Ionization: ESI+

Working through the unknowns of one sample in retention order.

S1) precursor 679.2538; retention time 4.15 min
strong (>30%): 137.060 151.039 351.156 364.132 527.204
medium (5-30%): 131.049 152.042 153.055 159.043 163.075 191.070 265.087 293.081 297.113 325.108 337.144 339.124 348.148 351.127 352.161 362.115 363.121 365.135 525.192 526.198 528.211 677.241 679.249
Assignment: By mass alone: 153.055 C8H9O3+, 137.060 C8H9O2+.

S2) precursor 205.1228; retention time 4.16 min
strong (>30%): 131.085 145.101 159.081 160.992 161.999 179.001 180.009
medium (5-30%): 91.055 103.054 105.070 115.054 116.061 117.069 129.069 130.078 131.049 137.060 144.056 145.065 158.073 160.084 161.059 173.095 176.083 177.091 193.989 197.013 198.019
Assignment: Tentative composition C13H17O2+. (p = 0.89).
Assigned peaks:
- 91.055 = C7H7+
- 103.054 = C8H7+
- 105.070 = C8H9+
- 115.054 = C9H7+
- 117.069 = C9H9+
- 130.078 = C10H10+•
- 131.049 = C9H7O+
- 131.085 = C10H11+
- 137.060 = C8H9O2+
- 145.065 = C10H9O+
- 145.101 = C11H13+
- 158.073 = C11H10O+•
- 159.081 = C11H11O+
- 161.059 = C10H9O2+
- 176.083 = C11H12O2+•
- 177.091 = C11H13O2+

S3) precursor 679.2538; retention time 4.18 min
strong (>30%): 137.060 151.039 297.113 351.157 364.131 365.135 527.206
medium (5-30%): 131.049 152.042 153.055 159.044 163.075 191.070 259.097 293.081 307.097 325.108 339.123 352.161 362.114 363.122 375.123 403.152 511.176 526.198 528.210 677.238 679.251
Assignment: By mass alone: 153.055 C8H9O3+, 137.060 C8H9O2+. Tentative formulas, best first: C26H44N2NaO17+, score 0.10.

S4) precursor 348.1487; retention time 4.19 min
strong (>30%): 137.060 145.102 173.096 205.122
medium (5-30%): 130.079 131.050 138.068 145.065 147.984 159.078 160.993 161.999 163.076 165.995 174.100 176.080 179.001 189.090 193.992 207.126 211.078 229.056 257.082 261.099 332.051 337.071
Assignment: By mass alone: 145.102 C11H13+, 137.060 C8H9O2+.

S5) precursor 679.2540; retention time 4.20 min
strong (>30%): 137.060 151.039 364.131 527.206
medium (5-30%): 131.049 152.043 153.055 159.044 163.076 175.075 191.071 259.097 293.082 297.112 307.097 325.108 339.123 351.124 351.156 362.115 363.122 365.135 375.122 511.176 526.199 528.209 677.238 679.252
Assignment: By mass alone: 153.055 C8H9O3+, 137.060 C8H9O2+, 131.049 C9H7O+. Tentative formulas, best first: C26H44N2NaO17+, score 0.10.

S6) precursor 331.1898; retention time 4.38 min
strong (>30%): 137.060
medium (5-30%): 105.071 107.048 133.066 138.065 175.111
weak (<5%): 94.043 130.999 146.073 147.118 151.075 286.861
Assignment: [M+H]+ of C20H26O4, probably dihydroguaiaretic acid, COc1cc(CC(C)C(C)Cc2ccc(O)c(OC)c2)ccc1O. Likely class: Dibenzylbutane lignans. (p = 0.72).
Candidates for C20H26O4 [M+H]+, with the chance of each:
- dihydroguaiaretic acid, COc1cc(CC(C)C(C)Cc2ccc(O)c(OC)c2)ccc1O, p=72%
- none of these, p=28%
Assigned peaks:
- 105.071 = C8H9+
- 133.066 = C9H9O+
- 137.060 = C8H9O2+ (piece *Cc1ccc(O)c(OC)c1)
- 151.075 = C9H11O2+
- 175.111 = C12H15O+

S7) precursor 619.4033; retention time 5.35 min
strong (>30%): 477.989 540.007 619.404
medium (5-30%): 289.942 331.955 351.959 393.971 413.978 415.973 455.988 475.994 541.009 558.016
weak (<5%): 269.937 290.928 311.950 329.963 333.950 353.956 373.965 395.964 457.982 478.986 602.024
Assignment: Tentative composition C30H60NaO11+. Some main peaks are unassigned, so the spectrum may be mixed.

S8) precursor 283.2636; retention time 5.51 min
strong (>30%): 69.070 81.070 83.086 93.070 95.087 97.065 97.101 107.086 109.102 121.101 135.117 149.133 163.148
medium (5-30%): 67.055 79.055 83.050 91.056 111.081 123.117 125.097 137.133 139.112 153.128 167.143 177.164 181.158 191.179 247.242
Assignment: Ion C18H35O2+, likely [M+H]+ of C18H34O2; structure open. Likely class: Fatty Acyls. (p = 0.86).
Assigned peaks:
- 67.055 = C5H7+
- 69.070 = C5H9+
- 79.055 = C6H7+
- 81.070 = C6H9+
- 83.050 = C5H7O+
- 83.086 = C6H11+
- 93.070 = C7H9+
- 95.087 = C7H11+
- 97.065 = C6H9O+
- 97.101 = C7H13+
- 107.086 = C8H11+
- 109.102 = C8H13+
- 111.081 = C7H11O+
- 121.101 = C9H13+
- 123.117 = C9H15+
- 125.097 = C8H13O+
- 135.117 = C10H15+
- 137.133 = C10H17+
- 139.112 = C9H15O+
- 149.133 = C11H17+
- 153.128 = C10H17O+
- 167.143 = C11H19O+
- 181.158 = C12H21O+
- 247.242 = C18H31+

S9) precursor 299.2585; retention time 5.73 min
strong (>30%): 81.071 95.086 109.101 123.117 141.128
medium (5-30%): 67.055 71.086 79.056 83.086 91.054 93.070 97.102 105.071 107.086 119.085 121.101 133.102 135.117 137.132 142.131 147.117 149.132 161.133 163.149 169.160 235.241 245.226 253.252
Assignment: Tentatively 10-Oxooctadecanoic acid, CCCCCCCCC(=O)CCCCCCCCC(=O)O (C18H34O3, [M+H]+). Likely class: Fatty Acyls. (p = 0.65).
Candidates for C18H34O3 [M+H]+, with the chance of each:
- 10-Oxooctadecanoic acid, CCCCCCCCC(=O)CCCCCCCCC(=O)O, p=65%
- none of these, p=35%
Assigned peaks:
- 67.055 = C5H7+
- 71.086 = C5H11+
- 81.071 = C6H9+
- 83.086 = C6H11+
- 91.054 = C7H7+
- 93.070 = C7H9+
- 95.086 = C7H11+
- 97.102 = C7H13+
- 105.071 = C8H9+
- 107.086 = C8H11+
- 109.101 = C8H13+
- 119.085 = C9H11+
- 121.101 = C9H13+
- 123.117 = C9H15+
- 133.102 = C10H13+
- 135.117 = C10H15+
- 137.132 = C10H17+
- 141.128 = C9H17O+
- 147.117 = C11H15+
- 149.132 = C11H17+
- 161.133 = C12H17+
- 163.149 = C12H19+
- 169.160 = C11H21O+
- 235.241 = C17H31+
- 245.226 = C18H29+

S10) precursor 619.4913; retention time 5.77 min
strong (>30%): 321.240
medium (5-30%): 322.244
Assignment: Tentative composition C36H68NaO6+. (p = 0.82).
Assigned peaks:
- 321.240 = C18H34NaO3+

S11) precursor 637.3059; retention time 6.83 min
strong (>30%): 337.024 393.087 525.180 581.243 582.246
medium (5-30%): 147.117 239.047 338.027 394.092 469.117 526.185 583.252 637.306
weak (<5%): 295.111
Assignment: Tentative composition C33H51O8P2+. (p = 0.58).
Candidates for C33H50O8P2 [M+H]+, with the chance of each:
- CC(C)(C)c1ccc(OP2(=O)OCC3(CO2)COP(=O)(Oc2ccc(C(C)(C)C)cc2C(C)(C)C)OC3)c(C(C)(C)C)c1, p=47%
- none of these, p=53%
Assigned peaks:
- 147.117 = C11H15+
- 239.047 = C11H12O4P+
- 337.024 = C11H15O8P2+
- 393.087 = C15H23O8P2+
- 469.117 = C21H27O8P2+
- 525.180 = C25H35O8P2+
- 581.243 = C29H43O8P2+
- 637.306 = precursor

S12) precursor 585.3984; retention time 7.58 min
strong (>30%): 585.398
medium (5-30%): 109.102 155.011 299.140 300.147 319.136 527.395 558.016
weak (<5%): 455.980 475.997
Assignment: Composition C30H58NaO9+; not identified further. This scan alone may not settle the call.

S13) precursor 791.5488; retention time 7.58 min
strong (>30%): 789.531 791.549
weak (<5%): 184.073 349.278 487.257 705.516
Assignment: Composition C40H80NaO13+; not identified further. Another ion of the same compound would help confirm this.

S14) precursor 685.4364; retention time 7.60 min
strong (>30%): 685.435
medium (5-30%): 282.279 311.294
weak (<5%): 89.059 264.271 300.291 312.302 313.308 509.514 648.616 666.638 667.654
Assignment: Composition C42H63NaO4P+; not identified further. Another ion of the same compound would help confirm this.

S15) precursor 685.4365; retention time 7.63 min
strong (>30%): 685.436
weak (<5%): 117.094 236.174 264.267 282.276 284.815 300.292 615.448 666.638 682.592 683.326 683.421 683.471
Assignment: Composition C42H63NaO4P+; not identified further. Another ion of the same compound would help confirm this.

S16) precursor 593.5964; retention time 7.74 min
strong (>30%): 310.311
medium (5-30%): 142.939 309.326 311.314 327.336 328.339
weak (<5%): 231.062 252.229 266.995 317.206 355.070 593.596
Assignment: Tentative composition C38H77N2O2+. This scan alone may not settle the call. (p = 0.70).
Candidates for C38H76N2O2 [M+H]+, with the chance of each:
- CCCCCCCCCCCCCCCCCC(=O)NCCNC(=O)CCCCCCCCCCCCCCCCC, p=45%
- N-(2-aminoethyl)-N-octadecanoyloctadecanamide, CCCCCCCCCCCCCCCCCC(=O)N(CCN)C(=O)CCCCCCCCCCCCCCCCC, p=3%
- none of these, p=52%
Assigned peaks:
- 310.311 = C20H40NO+
- 593.596 = precursor

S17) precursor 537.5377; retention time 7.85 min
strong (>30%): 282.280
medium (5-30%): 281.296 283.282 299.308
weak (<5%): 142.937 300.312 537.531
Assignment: [M+H]+ of C34H68N2O2; a weak lead is N-[2-(hexadecanoylamino)ethyl]hexadecanamide, CCCCCCCCCCCCCCCC(=O)NCCNC(=O)CCCCCCCCCCCCCCC or something close to it. This scan alone may not settle the call. (p = 0.61).
Candidates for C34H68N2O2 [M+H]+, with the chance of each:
- N-[2-(hexadecanoylamino)ethyl]hexadecanamide, CCCCCCCCCCCCCCCC(=O)NCCNC(=O)CCCCCCCCCCCCCCC, p=61%
- none of these, p=39%
Assigned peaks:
- 281.296 = C18H37N2+
- 282.280 = C18H36NO+
- 537.531 = precursor

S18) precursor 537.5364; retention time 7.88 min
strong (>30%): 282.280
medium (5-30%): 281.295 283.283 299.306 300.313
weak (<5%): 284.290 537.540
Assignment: [M+H]+ of C34H68N2O2; a weak lead is N-[2-(hexadecanoylamino)ethyl]hexadecanamide, CCCCCCCCCCCCCCCC(=O)NCCNC(=O)CCCCCCCCCCCCCCC or something close to it. Likely class: Fatty Acyls. (p = 0.68).
Candidates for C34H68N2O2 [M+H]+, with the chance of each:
- N-[2-(hexadecanoylamino)ethyl]hexadecanamide, CCCCCCCCCCCCCCCC(=O)NCCNC(=O)CCCCCCCCCCCCCCC, p=68%
- none of these, p=32%
Assigned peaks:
- 281.295 = C18H37N2+
- 282.280 = C18H36NO+
- 299.306 = C18H39N2O+
- 537.540 = precursor

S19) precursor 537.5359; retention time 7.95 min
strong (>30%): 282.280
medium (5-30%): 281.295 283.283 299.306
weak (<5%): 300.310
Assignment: [M+H]+ of C34H68N2O2; a weak lead is N-[2-(hexadecanoylamino)ethyl]hexadecanamide, CCCCCCCCCCCCCCCC(=O)NCCNC(=O)CCCCCCCCCCCCCCC or something close to it. Likely class: Fatty Acyls. (p = 0.68).
Candidates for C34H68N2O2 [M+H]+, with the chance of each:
- N-[2-(hexadecanoylamino)ethyl]hexadecanamide, CCCCCCCCCCCCCCCC(=O)NCCNC(=O)CCCCCCCCCCCCCCC, p=68%
- none of these, p=32%
Assigned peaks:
- 281.295 = C18H37N2+
- 282.280 = C18H36NO+
- 299.306 = C18H39N2O+
